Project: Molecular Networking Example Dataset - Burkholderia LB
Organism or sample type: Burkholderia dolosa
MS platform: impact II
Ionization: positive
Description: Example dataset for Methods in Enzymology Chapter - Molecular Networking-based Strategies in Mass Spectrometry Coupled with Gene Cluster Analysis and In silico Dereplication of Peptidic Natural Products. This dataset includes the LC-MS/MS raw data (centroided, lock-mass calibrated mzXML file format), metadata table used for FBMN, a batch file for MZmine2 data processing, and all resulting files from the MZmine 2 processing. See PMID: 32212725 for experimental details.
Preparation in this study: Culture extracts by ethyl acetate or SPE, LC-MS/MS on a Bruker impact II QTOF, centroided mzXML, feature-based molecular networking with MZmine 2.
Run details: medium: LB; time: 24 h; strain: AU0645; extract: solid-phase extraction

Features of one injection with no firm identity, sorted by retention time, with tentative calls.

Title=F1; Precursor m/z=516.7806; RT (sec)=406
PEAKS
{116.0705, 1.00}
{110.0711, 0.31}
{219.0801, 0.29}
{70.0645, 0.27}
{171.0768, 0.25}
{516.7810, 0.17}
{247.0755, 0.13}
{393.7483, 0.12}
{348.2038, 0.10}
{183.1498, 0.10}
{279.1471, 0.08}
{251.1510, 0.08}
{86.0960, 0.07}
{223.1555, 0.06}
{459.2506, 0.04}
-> By mass alone: 116.0705 C5H10NO2+, 86.0960 C5H12N+, 70.0645 C4H8N+. No confident formula. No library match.

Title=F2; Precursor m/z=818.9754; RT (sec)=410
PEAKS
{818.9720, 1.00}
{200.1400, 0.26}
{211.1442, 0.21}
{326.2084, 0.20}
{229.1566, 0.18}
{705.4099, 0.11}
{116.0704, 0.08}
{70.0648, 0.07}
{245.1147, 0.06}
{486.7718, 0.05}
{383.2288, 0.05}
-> By mass alone: 116.0704 C5H10NO2+, 70.0648 C4H8N+. No confident formula. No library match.

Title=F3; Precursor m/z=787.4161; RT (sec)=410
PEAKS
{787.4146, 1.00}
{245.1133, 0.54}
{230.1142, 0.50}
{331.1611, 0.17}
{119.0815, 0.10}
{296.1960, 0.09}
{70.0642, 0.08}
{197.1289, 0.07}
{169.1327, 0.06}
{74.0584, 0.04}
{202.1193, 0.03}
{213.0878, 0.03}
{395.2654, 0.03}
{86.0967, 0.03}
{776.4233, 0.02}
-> By mass alone: 74.0584 C3H8NO+, 70.0642 C4H8N+. No confident formula. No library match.

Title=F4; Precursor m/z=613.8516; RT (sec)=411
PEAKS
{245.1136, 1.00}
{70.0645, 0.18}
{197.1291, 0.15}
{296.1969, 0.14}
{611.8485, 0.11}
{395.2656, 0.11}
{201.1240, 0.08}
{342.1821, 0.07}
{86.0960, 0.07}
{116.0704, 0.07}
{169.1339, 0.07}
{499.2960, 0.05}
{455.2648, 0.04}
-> By mass alone: 116.0704 C5H10NO2+, 86.0960 C5H12N+, 70.0645 C4H8N+. No confident formula. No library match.

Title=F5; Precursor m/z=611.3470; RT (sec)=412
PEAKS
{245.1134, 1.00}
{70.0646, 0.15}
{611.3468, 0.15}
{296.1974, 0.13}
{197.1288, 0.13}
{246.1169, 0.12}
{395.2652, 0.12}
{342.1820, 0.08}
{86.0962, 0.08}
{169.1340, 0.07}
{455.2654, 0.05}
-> By mass alone: 86.0962 C5H12N+, 70.0646 C4H8N+. No confident formula. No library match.

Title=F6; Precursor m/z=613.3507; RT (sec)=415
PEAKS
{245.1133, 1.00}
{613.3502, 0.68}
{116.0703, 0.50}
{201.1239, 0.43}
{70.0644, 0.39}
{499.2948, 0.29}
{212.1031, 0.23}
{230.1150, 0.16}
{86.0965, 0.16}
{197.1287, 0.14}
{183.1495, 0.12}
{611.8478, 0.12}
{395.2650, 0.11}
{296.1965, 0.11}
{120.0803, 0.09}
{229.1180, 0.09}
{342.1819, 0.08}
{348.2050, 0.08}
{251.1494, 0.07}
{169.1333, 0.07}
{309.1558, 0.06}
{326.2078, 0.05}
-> Tentative composition C28H49N6O9+. This spectrum alone may not be enough to confirm it.
Fragment ions: 613.3502 C28H49N6O9+ precursor; 326.2078 C16H28N3O4+; 296.1965 C15H26N3O3+; 212.1031 C9H14N3O3+; 201.1239 C9H17N2O3+; 197.1287 C10H17N2O2+; 183.1495 C10H19N2O+; 169.1333 C9H17N2O+; 120.0803 C8H10N+; 116.0703 C5H10NO2+; 86.0965 C5H12N+; 70.0644 C4H8N+

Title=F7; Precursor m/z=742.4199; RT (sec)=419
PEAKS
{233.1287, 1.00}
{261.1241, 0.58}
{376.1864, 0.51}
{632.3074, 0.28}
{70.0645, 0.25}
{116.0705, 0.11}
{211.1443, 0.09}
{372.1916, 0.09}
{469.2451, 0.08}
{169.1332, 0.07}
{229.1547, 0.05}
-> By mass alone: 116.0705 C5H10NO2+, 70.0645 C4H8N+. No confident formula. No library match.

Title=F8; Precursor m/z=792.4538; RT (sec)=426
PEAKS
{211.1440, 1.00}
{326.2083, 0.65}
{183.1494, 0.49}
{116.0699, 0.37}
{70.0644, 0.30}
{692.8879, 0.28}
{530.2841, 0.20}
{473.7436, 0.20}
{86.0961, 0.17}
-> Tentative composition C40H63N7NaO8+. Another ion of the same compound would help confirm this.
Fragment ions: 183.1494 C10H19N2O+; 116.0699 C5H10NO2+; 86.0961 C5H12N+; 70.0644 C4H8N+

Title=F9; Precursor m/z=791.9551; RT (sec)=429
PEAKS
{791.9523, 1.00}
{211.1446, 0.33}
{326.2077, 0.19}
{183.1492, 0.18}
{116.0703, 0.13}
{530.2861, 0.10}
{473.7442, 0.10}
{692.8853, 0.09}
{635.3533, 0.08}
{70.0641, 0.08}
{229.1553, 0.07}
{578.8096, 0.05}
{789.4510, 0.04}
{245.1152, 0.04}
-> By mass alone: 116.0703 C5H10NO2+, 70.0641 C4H8N+. No confident formula. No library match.

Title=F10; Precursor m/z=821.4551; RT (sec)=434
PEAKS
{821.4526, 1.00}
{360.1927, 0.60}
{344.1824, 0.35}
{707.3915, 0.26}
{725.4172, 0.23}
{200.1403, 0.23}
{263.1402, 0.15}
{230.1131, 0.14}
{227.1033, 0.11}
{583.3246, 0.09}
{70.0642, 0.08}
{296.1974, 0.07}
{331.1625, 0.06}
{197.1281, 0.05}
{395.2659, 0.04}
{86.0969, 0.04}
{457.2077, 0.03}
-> By mass alone: 86.0969 C5H12N+, 70.0642 C4H8N+. No confident formula. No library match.

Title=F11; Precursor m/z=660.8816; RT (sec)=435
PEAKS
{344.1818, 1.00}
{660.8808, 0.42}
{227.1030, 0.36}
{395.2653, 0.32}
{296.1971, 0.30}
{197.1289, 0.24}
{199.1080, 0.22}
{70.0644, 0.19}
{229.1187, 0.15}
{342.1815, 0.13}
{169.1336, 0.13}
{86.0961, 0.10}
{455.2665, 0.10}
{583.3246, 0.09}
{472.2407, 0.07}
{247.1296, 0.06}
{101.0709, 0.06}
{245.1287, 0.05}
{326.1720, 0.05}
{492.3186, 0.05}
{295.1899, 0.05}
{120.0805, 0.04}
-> By mass alone: 101.0709 C4H9N2O+, 86.0961 C5H12N+, 70.0644 C4H8N+. No confident formula. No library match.

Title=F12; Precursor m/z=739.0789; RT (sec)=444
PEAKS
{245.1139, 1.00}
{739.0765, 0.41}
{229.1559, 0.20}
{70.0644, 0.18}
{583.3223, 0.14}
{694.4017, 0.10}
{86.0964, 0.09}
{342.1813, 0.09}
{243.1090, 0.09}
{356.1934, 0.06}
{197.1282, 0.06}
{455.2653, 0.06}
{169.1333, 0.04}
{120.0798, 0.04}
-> By mass alone: 86.0964 C5H12N+, 70.0644 C4H8N+. No confident formula. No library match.

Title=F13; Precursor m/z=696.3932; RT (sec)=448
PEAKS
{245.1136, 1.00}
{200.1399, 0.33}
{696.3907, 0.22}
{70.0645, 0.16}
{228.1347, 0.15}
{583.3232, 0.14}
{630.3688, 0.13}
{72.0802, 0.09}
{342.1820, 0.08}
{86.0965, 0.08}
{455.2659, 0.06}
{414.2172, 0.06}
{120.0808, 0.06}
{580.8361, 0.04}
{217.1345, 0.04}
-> By mass alone: 86.0965 C5H12N+, 72.0802 C4H10N+, 70.0645 C4H8N+. No confident formula. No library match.

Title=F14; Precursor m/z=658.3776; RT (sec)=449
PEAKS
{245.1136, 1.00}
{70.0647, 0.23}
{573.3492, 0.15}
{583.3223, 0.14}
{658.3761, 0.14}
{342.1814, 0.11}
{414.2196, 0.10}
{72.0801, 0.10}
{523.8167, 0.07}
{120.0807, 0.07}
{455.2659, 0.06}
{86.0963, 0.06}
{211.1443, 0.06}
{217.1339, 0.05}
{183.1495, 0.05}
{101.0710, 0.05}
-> By mass alone: 86.0963 C5H12N+, 72.0801 C4H10N+, 70.0647 C4H8N+. No confident formula. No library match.

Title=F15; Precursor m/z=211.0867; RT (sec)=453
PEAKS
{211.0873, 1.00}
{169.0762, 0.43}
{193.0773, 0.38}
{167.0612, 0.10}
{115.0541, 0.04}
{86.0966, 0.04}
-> [M+H]+ of C13H10N2O; best candidate, uncertain: 1-acetyl beta carboline, CC(=O)c1nccc2c1[nH]c1ccccc12.
Fragment ions: 211.0873 C13H11N2O+ precursor; 193.0773 C13H9N2+ (H2O lost); 169.0762 C11H9N2+ (C2H2O lost); 167.0612 C11H7N2+ (C2H4O lost); 115.0541 C9H7+ (C4H4N2O lost)
Structure candidates for C13H10N2O [M+H]+, most likely first: 1-acetyl beta carboline, CC(=O)c1nccc2c1[nH]c1ccccc12 (0.57); 1-(9H-pyrido[3,4-b]indol-3-yl)ethanone, CC(=O)c1cc2c(cn1)[nH]c1ccccc12 (0.04); none of these (0.39)

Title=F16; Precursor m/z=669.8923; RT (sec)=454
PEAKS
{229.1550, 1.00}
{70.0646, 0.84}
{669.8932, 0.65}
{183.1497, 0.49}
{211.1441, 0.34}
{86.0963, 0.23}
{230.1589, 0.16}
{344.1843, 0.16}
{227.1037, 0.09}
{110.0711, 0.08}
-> By mass alone: 86.0963 C5H12N+, 70.0646 C4H8N+. No confident formula. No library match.

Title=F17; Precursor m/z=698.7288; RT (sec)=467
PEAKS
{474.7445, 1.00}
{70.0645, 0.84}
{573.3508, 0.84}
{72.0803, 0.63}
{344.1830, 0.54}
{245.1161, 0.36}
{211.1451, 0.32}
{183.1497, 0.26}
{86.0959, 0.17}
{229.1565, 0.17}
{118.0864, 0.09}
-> By mass alone: 118.0864 C5H12NO2+, 86.0959 C5H12N+, 72.0803 C4H10N+, 70.0645 C4H8N+. No confident formula. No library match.

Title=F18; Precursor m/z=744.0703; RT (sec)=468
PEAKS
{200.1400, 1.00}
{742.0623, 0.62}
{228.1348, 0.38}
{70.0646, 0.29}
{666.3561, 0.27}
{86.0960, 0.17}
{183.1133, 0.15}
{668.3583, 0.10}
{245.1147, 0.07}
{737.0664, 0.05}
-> By mass alone: 86.0960 C5H12N+, 70.0646 C4H8N+. No confident formula. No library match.

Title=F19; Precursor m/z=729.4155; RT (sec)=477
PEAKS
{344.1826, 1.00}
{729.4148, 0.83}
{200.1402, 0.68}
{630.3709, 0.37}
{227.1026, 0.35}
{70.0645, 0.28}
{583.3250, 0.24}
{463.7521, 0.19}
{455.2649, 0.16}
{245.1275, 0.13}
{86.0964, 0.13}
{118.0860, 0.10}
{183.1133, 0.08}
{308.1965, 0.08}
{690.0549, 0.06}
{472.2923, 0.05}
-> By mass alone: 118.0860 C5H12NO2+, 86.0964 C5H12N+, 70.0645 C4H8N+. No confident formula. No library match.

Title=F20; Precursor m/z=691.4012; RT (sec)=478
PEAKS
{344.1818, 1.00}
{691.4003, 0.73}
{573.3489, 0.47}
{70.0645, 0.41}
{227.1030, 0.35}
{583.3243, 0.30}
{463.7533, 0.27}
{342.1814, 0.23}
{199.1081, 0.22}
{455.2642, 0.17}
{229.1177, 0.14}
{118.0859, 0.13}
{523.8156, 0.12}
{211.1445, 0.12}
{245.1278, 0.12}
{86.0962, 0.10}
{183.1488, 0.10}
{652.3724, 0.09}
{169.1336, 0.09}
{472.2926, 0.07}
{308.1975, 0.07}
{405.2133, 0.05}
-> By mass alone: 118.0859 C5H12NO2+, 86.0962 C5H12N+, 70.0645 C4H8N+. No confident formula. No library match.

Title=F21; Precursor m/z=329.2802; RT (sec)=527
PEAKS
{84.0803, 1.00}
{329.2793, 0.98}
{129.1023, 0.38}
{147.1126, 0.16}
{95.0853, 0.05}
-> [M+H]+ of C18H36N2O3; probably Lys-C12:0, CCCCCCCCCCCC(=O)NC(CCCCN)C(=O)O or a near isomer.
Fragment ions: 329.2793 C18H37N2O3+ precursor; 147.1126 C6H15N2O2+; 129.1023 C6H13N2O+; 95.0853 C7H11+; 84.0803 C5H10N+
Structure candidates for C18H36N2O3 [M+H]+, most likely first: Lys-C12:0, CCCCCCCCCCCC(=O)NC(CCCCN)C(=O)O (0.22); Lauroyl Lysine, CCCCCCCCCCCC(=O)NCCCCC(N)C(=O)O (0.04); none of these (0.74)

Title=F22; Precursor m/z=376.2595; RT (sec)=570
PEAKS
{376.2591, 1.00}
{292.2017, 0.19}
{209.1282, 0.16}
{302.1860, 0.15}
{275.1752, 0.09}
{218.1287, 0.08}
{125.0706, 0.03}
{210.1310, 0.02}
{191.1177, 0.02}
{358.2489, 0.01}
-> [M+H]+ of C21H33N3O3; best candidate, uncertain: CC(C)(C)C(=O)Nc1cc(NC(=O)C(C)(C)C)cc(NC(=O)C(C)(C)C)c1.
Fragment ions: 376.2591 C21H34N3O3+ precursor; 358.2489 C21H32N3O2+ (H2O lost); 302.1860 C17H24N3O2+ (C4H10O lost); 292.2017 C16H26N3O2+ (C5H8O lost); 275.1752 C16H23N2O2+; 218.1287 C12H16N3O+; 209.1282 C11H17N2O2+; 191.1177 C11H15N2O+; 125.0706 C6H9N2O+
Structure candidates for C21H33N3O3 [M+H]+, most likely first: CC(C)(C)C(=O)Nc1cc(NC(=O)C(C)(C)C)cc(NC(=O)C(C)(C)C)c1 (0.69); none of these (0.31)
